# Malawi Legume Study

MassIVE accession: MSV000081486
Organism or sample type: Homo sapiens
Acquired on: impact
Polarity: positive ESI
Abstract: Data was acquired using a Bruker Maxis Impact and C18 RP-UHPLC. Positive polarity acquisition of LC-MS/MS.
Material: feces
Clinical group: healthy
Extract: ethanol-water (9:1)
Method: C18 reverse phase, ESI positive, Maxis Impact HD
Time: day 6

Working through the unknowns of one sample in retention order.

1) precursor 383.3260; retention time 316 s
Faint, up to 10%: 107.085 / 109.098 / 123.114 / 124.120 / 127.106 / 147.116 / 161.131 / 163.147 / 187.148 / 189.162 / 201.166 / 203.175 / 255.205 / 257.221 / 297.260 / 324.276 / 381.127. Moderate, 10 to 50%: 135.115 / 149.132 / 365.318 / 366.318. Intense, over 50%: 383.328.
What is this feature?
Low-mass fragments fit 149.132 C11H17+.

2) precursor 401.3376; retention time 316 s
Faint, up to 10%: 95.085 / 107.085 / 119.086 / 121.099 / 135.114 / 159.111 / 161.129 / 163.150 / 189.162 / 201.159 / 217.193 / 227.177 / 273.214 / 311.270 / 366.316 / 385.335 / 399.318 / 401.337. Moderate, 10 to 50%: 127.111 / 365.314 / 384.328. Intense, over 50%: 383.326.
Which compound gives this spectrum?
Best ion formula, uncertain: C22H45N2O4+. A better scan would help confirm this. Estimated probability 0.74.
Peaks: 401.337 C22H45N2O4+ precursor; 383.326 C22H43N2O3+ (loss of H2O); 365.314 C22H41N2O2+ (loss of 2 H2O); 311.270 C18H35N2O2+ (loss of C4H10O2); 227.177 C12H23N2O2+ (loss of C10H22O2); 217.193 C11H25N2O2+ (loss of C11H20O2); 201.159 C10H21N2O2+; 189.162 C14H21+; 161.129 C7H17N2O2+; 127.111 C8H15O+; 119.086 C9H11+; 107.085 C8H11+; 95.085 C7H11+

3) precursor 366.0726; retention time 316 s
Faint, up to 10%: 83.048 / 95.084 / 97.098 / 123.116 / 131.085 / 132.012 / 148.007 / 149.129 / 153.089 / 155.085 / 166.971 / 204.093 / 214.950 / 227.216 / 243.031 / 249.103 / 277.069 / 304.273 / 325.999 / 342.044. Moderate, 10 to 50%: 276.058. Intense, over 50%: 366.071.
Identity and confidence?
Best ion formula, uncertain: C16H12ClF3N5+. Estimated probability 0.56.
Peaks: 366.071 C16H12ClF3N5+ precursor; 277.069 C13H8F3N4+ (loss of C3H4ClN); 204.093 C11H11FN3+ (loss of C5HClF2N2); 155.085 C12H11+; 148.007 C4H4ClFN3+; 131.085 C10H11+
Ranked candidates for C16H11ClF3N5 [M+H]+: CCc1nc2c(-c3cc(Cl)c4[nH]ncc4c3)c(C(F)(F)F)ccn2n1 (0.32); other (0.68)

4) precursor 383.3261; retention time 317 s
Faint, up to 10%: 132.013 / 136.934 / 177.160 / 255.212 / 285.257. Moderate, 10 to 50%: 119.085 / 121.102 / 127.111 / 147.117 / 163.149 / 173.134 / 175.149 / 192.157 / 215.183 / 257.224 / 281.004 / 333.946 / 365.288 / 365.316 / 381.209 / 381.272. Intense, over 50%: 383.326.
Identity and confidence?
Neutral losses: H2O to 365.316. Ranked ion formulas (unconfirmed): C22H43N2O3+ (57% of fragment height). The first would be C22H42N2O3 as [M+H]+. Assuming C22H43N2O3+: main product ions: 365.316 C22H41N2O2+, 285.257 C21H33+, 257.224 C19H29+, 255.212 C19H27+, 177.160 C8H21N2O2+, 175.149 C13H19+, 173.134 C13H17+, 163.149 C12H19+, 147.117 C11H15+, 127.111 C8H15O+, 121.102 C9H13+, 119.085 C9H11+.

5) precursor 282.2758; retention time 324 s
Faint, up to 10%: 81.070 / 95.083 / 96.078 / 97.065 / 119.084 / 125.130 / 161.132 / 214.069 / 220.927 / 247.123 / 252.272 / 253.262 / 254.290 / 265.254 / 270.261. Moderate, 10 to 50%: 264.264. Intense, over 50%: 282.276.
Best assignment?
Neutral losses: H2O to 264.264. Low-mass fragments fit 81.070 C6H9+.

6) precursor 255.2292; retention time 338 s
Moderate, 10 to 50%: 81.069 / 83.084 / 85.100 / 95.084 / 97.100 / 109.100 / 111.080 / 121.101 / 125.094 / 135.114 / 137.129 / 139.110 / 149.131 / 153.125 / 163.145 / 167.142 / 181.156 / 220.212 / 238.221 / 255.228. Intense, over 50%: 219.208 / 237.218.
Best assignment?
Neutral losses: H2O to 237.218, 2 H2O to 219.208. Low-mass fragments fit 97.100 C7H13+.

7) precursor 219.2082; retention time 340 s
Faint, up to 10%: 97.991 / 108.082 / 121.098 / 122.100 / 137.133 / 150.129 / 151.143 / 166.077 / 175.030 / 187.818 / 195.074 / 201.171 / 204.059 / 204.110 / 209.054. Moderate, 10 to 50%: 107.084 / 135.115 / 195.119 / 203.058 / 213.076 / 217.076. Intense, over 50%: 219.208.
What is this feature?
Not annotated.

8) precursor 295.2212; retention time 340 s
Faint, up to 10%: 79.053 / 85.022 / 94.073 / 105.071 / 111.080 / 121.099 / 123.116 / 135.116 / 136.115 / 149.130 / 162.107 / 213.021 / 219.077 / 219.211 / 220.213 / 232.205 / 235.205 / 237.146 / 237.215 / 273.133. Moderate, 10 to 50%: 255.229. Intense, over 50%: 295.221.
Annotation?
Low-mass fragments fit 105.071 C8H9+.

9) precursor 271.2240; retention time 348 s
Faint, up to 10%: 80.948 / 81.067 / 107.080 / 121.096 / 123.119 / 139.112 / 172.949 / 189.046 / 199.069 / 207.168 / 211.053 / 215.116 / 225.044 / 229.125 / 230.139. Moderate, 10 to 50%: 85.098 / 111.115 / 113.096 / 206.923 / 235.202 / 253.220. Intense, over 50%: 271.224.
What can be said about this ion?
Neutral losses: 2 H2O to 235.202.

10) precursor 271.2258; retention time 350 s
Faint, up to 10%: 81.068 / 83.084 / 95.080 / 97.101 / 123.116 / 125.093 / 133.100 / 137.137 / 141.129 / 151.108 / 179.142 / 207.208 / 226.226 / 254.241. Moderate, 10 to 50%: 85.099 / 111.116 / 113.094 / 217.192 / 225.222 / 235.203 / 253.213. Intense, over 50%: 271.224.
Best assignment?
Composition C16H31O3+; not identified further. A better scan would help confirm this.

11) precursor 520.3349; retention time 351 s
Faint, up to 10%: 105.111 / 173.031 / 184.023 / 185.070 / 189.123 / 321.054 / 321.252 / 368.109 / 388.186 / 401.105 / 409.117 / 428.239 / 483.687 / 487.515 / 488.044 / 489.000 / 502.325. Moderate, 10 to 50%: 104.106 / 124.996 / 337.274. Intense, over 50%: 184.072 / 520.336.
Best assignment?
Neutral losses: H2O to 502.325. Low-mass fragments fit 104.106 C5H14NO+.

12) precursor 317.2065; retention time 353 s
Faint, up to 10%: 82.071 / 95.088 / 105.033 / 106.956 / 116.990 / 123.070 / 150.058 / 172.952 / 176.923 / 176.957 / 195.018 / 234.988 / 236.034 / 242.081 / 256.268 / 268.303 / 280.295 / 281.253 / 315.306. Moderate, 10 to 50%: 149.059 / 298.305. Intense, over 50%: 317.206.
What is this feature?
Best ion formula, uncertain: C18H30NaO3+. Another ion of the same compound would help confirm this.

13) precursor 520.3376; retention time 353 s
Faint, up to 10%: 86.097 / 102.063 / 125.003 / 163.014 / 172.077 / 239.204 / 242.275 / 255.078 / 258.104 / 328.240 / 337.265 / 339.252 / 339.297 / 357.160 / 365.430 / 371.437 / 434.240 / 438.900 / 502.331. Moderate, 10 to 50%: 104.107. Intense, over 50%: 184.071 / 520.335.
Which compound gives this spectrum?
Best ion formula, uncertain: C26H51NO7P+.

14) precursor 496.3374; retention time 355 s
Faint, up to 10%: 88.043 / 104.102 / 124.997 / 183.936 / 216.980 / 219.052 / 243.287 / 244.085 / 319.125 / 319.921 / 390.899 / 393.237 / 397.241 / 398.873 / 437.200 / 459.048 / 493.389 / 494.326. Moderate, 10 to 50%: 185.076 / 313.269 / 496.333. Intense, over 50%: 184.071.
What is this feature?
Composition C24H51NO7P+; not identified further. A better scan would help confirm this.

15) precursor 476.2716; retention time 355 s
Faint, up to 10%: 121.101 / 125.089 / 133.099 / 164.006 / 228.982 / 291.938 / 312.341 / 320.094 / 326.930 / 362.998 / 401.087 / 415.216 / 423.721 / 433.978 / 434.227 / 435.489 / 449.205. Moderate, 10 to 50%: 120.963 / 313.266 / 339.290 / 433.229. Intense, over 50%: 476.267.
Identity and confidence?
Neutral losses: C3H6 to 434.227. Low-mass fragments fit 121.101 C9H13+. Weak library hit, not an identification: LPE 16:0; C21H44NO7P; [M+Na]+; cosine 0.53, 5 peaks.

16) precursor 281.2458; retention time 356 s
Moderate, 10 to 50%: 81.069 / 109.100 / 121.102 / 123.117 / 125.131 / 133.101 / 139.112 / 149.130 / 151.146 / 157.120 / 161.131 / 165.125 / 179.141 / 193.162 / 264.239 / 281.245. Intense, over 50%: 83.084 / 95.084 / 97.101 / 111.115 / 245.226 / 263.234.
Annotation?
Composition C18H33O2+; not identified further. A better scan would help confirm this.

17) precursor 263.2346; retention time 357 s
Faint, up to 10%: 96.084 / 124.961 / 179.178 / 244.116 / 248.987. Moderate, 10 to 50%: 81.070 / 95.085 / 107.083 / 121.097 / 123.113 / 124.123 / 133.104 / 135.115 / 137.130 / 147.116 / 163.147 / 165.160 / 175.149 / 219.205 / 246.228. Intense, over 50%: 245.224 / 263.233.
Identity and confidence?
Composition C16H32NaO+; not identified further. A better scan would help confirm this. Estimated probability 0.98.
Peaks: 263.233 C16H32NaO+ precursor; 95.085 C7H11+ (loss of C9H21NaO); 81.070 C6H9+ (loss of C10H23NaO)

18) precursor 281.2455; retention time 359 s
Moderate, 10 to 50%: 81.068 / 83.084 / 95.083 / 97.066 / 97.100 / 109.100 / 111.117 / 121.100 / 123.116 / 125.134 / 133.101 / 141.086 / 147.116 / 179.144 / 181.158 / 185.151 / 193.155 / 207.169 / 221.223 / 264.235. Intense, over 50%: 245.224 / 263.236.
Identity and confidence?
Composition C18H33O2+; not identified further. A better scan would help confirm this. Estimated probability 0.93.
Peaks: 263.236 C18H31O+ (loss of H2O); 181.158 C12H21O+ (loss of C6H12O); 179.144 C12H19O+ (loss of C6H14O); 147.116 C11H15+ (loss of C7H18O2); 133.101 C10H13+ (loss of C8H20O2); 125.134 C9H17+ (loss of C9H16O2); 123.116 C9H15+ (loss of C9H18O2); 121.100 C9H13+ (loss of C9H20O2); 111.117 C8H15+ (loss of C10H18O2); 109.100 C8H13+ (loss of C10H20O2); 97.066 C6H9O+ (loss of C12H24O); 83.084 C6H11+ (loss of C12H22O2)

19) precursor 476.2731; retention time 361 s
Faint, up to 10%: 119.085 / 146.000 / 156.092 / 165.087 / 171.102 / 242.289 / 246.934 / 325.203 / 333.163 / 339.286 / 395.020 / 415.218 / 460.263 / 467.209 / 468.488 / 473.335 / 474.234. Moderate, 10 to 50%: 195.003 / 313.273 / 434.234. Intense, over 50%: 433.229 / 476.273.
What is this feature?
A weak lead: LPE 16:0, C21H44NO7P, [M+Na]+. Estimated probability 0.51.
Peaks: 476.273 C21H44NNaO7P+ precursor; 433.229 C19H39NaO7P+ (loss of C2H5N); 339.286 C19H40NaO3+ (loss of C2H4NO4P); 313.273 C19H37O3+ (loss of C2H7NNaO4P); 195.003 C3H9NaO6P+; 171.102 C9H15O3+; 146.000 C4H5NO3P+; 119.085 C9H11+

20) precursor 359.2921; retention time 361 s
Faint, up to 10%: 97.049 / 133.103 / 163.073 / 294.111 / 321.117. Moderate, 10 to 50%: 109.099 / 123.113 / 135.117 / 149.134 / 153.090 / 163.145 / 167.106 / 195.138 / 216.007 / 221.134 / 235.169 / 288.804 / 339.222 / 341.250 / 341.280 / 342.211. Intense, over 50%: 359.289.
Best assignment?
Neutral losses: H2O to 341.280. Low-mass fragments fit 135.117 C10H15+.

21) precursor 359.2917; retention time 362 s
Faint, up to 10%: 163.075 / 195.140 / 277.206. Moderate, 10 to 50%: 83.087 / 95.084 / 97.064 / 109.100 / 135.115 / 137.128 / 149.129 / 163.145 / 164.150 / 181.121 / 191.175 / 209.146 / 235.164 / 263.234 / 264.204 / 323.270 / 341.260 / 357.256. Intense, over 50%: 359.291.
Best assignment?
Neutral losses: 2 H2O to 323.270.

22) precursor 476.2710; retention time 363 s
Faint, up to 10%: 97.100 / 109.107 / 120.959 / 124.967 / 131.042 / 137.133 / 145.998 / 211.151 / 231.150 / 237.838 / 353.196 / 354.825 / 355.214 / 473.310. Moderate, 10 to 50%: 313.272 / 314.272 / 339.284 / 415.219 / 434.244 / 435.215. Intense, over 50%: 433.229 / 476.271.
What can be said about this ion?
A weak lead: LPE 16:0, C21H44NO7P, [M+Na]+. A better scan would help confirm this. Estimated probability 0.65.
Peaks: 476.271 C21H44NNaO7P+ precursor; 433.229 C19H39NaO7P+ (loss of C2H5N); 415.219 C19H37NaO6P+ (loss of C2H7NO); 313.272 C19H37O3+ (loss of C2H7NNaO4P); 145.998 C2H6NNaO3P+; 137.133 C10H17+
